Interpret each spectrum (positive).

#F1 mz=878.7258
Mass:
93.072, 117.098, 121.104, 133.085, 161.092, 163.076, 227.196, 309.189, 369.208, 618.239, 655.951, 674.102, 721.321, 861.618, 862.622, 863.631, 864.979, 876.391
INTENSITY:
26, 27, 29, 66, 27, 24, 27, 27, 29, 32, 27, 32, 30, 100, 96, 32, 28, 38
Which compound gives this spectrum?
Ion formula probably C56H96NO6+. A better scan would help confirm this. Elutes at 6.5 min.

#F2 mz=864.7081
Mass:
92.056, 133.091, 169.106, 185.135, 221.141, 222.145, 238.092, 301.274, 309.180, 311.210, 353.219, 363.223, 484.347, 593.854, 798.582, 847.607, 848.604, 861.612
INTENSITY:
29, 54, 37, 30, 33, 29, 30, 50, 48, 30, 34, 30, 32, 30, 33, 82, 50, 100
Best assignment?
Ion formula probably C55H94NO6+. Elutes at 6.5 min.

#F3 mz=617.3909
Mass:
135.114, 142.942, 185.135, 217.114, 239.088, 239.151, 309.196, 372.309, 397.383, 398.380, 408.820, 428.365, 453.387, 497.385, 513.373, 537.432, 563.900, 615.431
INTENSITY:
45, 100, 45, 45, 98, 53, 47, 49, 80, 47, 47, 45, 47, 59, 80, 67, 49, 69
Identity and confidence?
Ion formula probably C29H61O11S+. Another ion of the same compound would help confirm this. Elutes at 8.2 min.

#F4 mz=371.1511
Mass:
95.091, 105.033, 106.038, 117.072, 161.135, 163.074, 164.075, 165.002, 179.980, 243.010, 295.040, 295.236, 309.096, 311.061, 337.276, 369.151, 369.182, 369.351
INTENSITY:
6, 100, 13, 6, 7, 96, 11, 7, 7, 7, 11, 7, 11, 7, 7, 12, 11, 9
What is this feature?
Ion formula probably C21H23O6+. A better scan would help confirm this. Estimated probability 0.84. Elutes at 6.1 min.
Peaks: m/z 105.033 C7H5O+ | m/z 163.074 C10H11O2+

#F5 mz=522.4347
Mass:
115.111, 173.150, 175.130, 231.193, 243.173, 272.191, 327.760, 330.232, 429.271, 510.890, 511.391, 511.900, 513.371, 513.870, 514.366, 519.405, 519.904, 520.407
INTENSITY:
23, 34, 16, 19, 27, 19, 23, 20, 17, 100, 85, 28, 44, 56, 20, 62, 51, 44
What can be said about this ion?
Composition C28H60NO7+; not identified further. A better scan would help confirm this. Some main peaks are unassigned, so the spectrum may be mixed. Elutes at 8.3 min.

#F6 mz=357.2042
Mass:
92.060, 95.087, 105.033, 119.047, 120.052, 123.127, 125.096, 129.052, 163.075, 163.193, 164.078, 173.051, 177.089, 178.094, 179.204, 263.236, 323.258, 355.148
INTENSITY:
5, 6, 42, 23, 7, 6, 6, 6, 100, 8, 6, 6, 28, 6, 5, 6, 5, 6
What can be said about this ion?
Ion C22H29O4+, likely [M+H]+ of C22H28O4; structure open. Estimated probability 0.72. Elutes at 6.4 min.
Peaks: m/z 105.033 C7H5O+ | m/z 119.047 C8H7O+ | m/z 125.096 C8H13O+ | m/z 129.052 C6H9O3+ | m/z 163.075 C10H11O2+ | m/z 177.089 C11H13O2+

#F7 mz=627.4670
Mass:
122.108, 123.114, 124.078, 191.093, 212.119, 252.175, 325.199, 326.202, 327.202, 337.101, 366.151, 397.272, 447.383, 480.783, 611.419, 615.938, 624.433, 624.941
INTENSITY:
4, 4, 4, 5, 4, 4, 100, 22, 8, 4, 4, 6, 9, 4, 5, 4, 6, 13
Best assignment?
Tentatively CCCCCCCCCCCCOCCOCCOCCOCCOCCOCCOCCOCCOCCOCCO or a related isomer (C32H66O11, [M+H]+). A better scan would help confirm this. Estimated probability 0.65. Elutes at 6.7 min.
Peaks: m/z 325.199 C18H29O5+ | m/z 447.383 C29H51O3+
Possible structures for C32H66O11 [M+H]+ (probability): CCCCCCCCCCCCOCCOCCOCCOCCOCCOCCOCCOCCOCCOCCO (0.65) | something else (0.35)

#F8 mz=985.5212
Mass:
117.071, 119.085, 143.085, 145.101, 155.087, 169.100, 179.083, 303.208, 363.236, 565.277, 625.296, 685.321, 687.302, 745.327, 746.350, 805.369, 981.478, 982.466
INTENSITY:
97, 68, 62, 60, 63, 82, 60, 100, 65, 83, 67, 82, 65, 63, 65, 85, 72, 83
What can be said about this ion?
Ion formula probably C51H78NaO17+. Another ion of the same compound would help confirm this. Estimated probability 0.71. Elutes at 5.8 min.
Peaks: m/z 117.071 C9H9+ | m/z 119.085 C9H11+ | m/z 143.085 C11H11+ | m/z 145.101 C11H13+ | m/z 169.100 C13H13+ | m/z 363.236 C18H35O7+ | m/z 805.369 C41H57O16+

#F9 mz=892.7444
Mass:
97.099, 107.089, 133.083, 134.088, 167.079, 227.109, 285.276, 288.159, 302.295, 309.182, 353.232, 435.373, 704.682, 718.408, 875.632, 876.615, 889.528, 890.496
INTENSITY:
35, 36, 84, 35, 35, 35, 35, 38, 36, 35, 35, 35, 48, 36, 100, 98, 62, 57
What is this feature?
Ion formula probably C57H98NO6+. A better scan would help confirm this. Elutes at 7.2 min.

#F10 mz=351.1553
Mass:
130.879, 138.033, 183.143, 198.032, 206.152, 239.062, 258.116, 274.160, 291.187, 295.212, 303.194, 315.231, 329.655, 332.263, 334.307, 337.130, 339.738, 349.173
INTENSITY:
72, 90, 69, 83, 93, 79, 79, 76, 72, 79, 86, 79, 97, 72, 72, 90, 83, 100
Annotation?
Ion formula probably C20H24NaO4+. Another ion of the same compound would help confirm this. Elutes at 5.7 min.

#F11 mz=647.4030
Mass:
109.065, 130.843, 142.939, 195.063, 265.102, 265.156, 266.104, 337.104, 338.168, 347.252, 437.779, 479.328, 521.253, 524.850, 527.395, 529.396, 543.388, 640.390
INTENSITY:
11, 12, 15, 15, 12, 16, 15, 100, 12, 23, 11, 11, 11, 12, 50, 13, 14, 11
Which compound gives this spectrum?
Ion formula probably C30H63O12S+. Another ion of the same compound would help confirm this. Elutes at 7.6 min.

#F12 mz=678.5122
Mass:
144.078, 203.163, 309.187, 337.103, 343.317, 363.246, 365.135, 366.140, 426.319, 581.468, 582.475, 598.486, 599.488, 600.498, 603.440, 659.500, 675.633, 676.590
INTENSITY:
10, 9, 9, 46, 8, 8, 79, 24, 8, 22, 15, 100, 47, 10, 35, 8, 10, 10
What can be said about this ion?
Ion formula probably C36H72NO10+. Another ion of the same compound would help confirm this. Elutes at 8.2 min.

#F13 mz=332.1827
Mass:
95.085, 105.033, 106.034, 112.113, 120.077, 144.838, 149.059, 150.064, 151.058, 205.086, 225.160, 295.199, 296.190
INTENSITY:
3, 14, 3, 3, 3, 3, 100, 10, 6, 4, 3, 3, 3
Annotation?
Ion formula probably C19H26NO4+. A better scan would help confirm this. Estimated probability 0.70. Elutes at 9.7 min.
Peaks: m/z 105.033 C7H5O+ | m/z 149.059 C9H9O2+

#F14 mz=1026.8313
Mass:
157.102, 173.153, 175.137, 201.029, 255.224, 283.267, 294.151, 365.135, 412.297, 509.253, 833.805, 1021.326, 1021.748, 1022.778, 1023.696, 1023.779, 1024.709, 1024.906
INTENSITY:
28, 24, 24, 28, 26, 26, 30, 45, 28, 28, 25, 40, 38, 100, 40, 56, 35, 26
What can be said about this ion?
Ion formula probably C56H116NO14+. Another ion of the same compound would help confirm this. Elutes at 8.3 min.

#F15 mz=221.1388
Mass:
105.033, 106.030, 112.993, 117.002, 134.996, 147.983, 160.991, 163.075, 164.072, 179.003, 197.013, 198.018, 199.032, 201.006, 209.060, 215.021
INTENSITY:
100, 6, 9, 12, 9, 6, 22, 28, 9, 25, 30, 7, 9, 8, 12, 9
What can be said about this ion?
Ion formula probably C10H21O5+. Possibly formed in the source. Some main peaks are unassigned, so the spectrum may be mixed. Elutes at 6.1 min.

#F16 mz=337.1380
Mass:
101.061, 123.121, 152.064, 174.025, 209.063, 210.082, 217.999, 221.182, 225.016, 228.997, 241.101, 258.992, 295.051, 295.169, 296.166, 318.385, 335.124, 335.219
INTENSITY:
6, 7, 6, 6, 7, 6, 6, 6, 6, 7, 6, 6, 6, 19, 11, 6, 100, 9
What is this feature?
Ion formula probably C19H22NaO4+. Another ion of the same compound would help confirm this. Elutes at 6.2 min.

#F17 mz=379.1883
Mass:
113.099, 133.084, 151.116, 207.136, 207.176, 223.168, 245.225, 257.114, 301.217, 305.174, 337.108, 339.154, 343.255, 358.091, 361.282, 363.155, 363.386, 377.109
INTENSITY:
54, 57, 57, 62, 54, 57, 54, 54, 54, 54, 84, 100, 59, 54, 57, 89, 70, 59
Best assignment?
Composition C22H28NaO4+; not identified further. Another ion of the same compound would help confirm this. Elutes at 6.4 min.

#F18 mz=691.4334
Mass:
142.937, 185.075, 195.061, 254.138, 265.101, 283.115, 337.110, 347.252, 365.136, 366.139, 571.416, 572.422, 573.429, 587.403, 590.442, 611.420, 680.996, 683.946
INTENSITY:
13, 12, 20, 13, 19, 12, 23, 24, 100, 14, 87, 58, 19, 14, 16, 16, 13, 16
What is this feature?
Ion formula probably C34H68KO11+. Another ion of the same compound would help confirm this. Elutes at 7.6 min.

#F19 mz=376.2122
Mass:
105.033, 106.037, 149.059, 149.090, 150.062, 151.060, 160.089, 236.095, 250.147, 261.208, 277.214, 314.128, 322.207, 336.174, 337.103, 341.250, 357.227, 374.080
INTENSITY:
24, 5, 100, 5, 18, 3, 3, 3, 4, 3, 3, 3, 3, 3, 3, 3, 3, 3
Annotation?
Ion formula probably C21H30NO5+. Estimated probability 0.73. Elutes at 5.4 min.
Peaks: m/z 105.033 C7H5O+ | m/z 149.059 C9H9O2+

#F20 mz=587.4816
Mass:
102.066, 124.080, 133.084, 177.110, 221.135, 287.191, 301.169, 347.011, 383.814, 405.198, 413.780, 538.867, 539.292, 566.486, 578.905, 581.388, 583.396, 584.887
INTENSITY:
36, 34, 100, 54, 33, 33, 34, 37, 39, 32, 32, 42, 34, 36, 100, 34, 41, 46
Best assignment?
Ion formula probably C34H67O7+. A better scan would help confirm this. Elutes at 7.1 min.

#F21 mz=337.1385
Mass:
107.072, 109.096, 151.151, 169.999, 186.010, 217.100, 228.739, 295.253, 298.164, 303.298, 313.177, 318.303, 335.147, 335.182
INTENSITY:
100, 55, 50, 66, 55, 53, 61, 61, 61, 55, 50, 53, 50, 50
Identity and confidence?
Ion formula probably C19H22NaO4+. Another ion of the same compound would help confirm this. Elutes at 7.8 min.

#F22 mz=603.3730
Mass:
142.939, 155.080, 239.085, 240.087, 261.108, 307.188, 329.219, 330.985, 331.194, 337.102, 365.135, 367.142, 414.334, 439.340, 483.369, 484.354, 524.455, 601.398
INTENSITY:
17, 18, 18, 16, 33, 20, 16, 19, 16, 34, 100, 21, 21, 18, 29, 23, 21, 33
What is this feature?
Ion formula probably C28H59O11S+. Another ion of the same compound would help confirm this. Elutes at 7.5 min.

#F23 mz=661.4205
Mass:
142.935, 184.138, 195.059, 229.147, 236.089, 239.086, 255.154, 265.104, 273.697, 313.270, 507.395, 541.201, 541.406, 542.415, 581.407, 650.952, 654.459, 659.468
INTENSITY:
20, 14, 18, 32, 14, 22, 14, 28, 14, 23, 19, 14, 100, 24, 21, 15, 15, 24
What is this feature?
Ion formula probably C31H65O12S+. Another ion of the same compound would help confirm this. Elutes at 8.2 min.

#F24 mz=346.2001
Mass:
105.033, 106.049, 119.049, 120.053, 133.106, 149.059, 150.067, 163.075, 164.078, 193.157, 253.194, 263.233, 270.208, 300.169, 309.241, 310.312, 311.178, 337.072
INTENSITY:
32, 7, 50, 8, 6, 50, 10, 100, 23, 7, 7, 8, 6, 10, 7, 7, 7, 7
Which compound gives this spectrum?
Ion formula probably C20H28NO4+. Estimated probability 0.61. Elutes at 5.7 min.
Peaks: m/z 105.033 C7H5O+ | m/z 119.049 C8H7O+ | m/z 149.059 C9H9O2+ | m/z 163.075 C10H11O2+ | m/z 193.157 C13H21O+ | m/z 253.194 C19H25+ loss of CH3NO4

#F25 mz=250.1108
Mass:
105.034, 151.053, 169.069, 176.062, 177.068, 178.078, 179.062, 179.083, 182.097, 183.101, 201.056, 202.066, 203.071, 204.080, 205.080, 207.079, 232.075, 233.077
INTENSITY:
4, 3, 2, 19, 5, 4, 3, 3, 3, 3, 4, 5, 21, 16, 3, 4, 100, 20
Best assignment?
Reads as calcium adduct ion (CaC12H20NO2+). Estimated probability 0.71. Elutes at 7.3 min.

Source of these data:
Sample origin: Homo sapiens
Mass spectrometer: maXis
Study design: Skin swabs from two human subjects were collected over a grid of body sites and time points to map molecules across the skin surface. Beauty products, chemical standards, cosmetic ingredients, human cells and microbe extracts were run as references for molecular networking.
Sample metadata: material: skin swab
Data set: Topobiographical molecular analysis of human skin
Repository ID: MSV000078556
